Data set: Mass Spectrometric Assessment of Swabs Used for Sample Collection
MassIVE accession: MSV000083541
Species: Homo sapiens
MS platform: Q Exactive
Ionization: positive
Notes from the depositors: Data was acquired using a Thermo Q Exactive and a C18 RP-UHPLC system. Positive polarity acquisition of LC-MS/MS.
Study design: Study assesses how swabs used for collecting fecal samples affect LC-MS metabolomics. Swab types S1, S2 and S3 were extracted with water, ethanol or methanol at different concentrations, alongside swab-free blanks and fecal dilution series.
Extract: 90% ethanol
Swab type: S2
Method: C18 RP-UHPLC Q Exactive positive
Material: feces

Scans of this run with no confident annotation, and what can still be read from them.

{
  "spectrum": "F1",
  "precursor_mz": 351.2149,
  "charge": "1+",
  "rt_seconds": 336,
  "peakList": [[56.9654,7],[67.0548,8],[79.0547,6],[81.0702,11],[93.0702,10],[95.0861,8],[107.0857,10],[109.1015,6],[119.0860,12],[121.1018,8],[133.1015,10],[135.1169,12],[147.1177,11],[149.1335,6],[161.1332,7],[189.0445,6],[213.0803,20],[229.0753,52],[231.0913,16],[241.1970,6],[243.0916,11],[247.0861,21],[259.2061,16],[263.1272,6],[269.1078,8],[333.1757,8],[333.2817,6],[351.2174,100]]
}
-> Best ion formula, uncertain: C20H31O5+. A better scan would help confirm this.

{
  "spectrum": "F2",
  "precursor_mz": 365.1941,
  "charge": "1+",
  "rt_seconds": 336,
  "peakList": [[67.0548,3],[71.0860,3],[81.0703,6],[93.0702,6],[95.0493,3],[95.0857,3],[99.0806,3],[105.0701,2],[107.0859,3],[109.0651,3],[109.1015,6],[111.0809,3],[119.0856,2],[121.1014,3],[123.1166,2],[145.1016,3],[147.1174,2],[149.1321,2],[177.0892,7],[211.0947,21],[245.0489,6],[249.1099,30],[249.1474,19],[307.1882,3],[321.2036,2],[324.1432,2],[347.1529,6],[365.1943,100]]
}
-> Reads as metal adduct ion. Confidence 0.52.

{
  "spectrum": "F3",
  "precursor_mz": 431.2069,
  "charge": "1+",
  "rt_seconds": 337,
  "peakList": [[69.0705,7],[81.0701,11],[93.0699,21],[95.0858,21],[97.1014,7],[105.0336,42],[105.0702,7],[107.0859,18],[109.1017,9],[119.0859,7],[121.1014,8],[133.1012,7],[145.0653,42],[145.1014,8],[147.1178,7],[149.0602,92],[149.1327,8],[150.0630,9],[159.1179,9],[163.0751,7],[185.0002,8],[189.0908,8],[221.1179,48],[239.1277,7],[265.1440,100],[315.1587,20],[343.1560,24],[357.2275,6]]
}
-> Best ion formula, uncertain: C24H31O7+. Confidence 0.77.

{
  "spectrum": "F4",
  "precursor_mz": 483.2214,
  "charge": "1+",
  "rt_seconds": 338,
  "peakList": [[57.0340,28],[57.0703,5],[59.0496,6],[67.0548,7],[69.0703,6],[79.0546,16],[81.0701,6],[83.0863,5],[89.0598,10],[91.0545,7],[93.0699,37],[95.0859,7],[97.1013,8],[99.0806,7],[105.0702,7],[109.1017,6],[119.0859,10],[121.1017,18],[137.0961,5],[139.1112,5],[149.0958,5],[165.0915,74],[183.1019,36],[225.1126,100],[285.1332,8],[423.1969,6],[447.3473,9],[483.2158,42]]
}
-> By mass alone: 121.1017 C9H13+, 93.0699 C7H9+, 89.0598 C4H9O2+, 79.0546 C6H7+, 57.0340 C3H5O+. Tentative formulas, best first: C24H35O10+ (93% of fragment height).

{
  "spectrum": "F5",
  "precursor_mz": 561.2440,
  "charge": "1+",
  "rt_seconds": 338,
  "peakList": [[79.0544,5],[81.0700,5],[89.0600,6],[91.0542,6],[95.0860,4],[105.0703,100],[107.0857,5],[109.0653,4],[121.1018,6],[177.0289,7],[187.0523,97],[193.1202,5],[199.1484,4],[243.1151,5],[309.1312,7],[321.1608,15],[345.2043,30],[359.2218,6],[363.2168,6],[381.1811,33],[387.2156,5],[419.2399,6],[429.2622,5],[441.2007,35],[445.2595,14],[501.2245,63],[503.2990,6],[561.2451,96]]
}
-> Precursor loses C2H4O2 to 501.2245, C6H12O6 to 381.1811. By mass alone: 121.1018 C9H13+, 107.0857 C8H11+, 105.0703 C8H9+, 91.0542 C7H7+, 89.0600 C4H9O2+.

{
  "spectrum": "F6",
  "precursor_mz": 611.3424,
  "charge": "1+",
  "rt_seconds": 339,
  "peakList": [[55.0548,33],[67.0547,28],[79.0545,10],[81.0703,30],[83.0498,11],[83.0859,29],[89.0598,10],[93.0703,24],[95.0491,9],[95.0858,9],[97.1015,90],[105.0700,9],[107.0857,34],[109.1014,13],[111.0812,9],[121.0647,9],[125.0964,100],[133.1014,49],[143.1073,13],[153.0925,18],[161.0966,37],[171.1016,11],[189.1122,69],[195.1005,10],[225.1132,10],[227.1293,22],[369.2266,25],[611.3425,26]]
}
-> Tentative formulas, best first: C32H51O11+ (92% of fragment height). If right, neutral C32H50O11, [M+H]+. Under C32H51O11+: assigned ions: 189.1122 C9H17O4+, 125.0964 C8H13O+, 97.1015 C7H13+.

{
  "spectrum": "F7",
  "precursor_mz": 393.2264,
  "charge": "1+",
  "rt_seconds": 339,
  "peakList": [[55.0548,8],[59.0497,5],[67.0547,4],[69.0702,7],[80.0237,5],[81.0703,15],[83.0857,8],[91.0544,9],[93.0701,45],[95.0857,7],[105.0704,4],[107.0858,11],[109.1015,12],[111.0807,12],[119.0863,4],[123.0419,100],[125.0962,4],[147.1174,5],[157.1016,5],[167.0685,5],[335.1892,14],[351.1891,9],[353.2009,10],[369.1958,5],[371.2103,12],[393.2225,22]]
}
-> Best ion formula, uncertain: C22H33O6+.

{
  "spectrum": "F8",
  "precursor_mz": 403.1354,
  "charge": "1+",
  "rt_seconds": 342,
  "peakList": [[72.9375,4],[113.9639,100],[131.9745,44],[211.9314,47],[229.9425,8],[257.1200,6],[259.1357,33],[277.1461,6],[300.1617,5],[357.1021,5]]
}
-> Reads as iron adduct ion (FeC16H31N2O4S+). Confidence 0.83.

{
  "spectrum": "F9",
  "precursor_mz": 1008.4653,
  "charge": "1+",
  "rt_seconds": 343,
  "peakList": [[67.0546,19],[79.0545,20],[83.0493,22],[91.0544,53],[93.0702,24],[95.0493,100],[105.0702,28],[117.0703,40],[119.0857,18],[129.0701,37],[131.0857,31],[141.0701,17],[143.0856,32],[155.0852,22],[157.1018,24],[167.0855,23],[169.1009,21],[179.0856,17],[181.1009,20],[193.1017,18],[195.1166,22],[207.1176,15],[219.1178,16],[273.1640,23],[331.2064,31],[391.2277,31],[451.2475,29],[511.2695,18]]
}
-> By mass alone: 143.0856 C11H11+, 129.0701 C10H9+, 117.0703 C9H9+, 95.0493 C6H7O+, 91.0544 C7H7+.

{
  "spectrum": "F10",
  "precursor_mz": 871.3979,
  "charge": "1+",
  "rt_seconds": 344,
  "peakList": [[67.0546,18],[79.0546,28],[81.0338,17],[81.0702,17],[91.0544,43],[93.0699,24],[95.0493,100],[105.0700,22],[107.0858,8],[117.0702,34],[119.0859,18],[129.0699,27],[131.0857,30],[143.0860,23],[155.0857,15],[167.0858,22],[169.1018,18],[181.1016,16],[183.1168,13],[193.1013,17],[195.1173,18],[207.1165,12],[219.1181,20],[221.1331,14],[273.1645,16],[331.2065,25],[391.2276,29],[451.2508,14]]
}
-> By mass alone: 131.0857 C10H11+, 117.0702 C9H9+, 95.0493 C6H7O+, 91.0544 C7H7+, 79.0546 C6H7+.

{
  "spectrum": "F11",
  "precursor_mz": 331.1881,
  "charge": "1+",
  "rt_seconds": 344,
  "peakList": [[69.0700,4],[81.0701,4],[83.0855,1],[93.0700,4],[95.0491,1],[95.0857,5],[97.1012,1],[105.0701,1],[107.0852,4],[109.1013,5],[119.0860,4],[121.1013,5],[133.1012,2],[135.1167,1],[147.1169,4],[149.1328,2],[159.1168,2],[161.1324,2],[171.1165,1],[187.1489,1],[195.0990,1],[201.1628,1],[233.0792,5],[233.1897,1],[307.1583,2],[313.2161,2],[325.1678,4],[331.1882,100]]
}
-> Best ion formula, uncertain: C18H28NaO4+. A better scan would help confirm this. Confidence 0.84.

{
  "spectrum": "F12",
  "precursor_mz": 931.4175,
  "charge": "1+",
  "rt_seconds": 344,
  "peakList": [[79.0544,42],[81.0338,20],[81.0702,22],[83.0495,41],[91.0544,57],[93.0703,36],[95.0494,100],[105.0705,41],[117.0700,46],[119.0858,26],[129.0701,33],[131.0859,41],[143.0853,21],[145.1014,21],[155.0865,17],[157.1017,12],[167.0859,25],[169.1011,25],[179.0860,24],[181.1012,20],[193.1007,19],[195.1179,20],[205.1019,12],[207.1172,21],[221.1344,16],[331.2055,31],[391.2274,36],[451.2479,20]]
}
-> By mass alone: 131.0859 C10H11+, 117.0700 C9H9+, 95.0494 C6H7O+, 91.0544 C7H7+, 79.0544 C6H7+.

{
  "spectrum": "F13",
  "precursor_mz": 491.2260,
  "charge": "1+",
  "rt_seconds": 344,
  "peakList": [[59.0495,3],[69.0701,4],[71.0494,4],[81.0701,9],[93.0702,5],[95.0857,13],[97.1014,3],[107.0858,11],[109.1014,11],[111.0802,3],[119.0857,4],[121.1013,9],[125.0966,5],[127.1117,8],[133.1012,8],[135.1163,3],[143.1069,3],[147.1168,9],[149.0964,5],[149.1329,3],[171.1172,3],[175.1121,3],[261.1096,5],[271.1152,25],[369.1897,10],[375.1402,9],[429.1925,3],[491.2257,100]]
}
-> C24H36NaO9+; most likely C24H36O9 as [M+Na]+. No structure assigned. A better scan would help confirm this. Confidence 0.79.

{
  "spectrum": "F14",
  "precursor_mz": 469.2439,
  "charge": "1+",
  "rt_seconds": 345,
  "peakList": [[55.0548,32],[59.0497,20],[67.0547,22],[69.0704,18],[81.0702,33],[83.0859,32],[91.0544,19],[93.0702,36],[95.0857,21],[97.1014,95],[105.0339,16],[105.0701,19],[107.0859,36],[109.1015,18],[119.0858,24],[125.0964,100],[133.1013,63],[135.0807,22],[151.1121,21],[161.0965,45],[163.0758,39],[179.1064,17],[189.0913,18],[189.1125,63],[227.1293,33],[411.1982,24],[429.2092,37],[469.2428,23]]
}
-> Best ion formula, uncertain: C24H37O9+. Confidence 0.57.

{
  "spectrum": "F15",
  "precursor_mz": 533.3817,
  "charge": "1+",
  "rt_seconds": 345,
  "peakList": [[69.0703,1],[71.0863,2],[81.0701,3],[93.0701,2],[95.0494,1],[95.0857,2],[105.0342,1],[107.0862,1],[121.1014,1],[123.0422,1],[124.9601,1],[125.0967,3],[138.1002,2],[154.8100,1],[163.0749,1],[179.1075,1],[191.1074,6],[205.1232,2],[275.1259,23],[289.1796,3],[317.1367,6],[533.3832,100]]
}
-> By mass alone: 125.0967 C8H13O+, 95.0857 C7H11+, 93.0701 C7H9+, 81.0701 C6H9+, 71.0863 C5H11+.
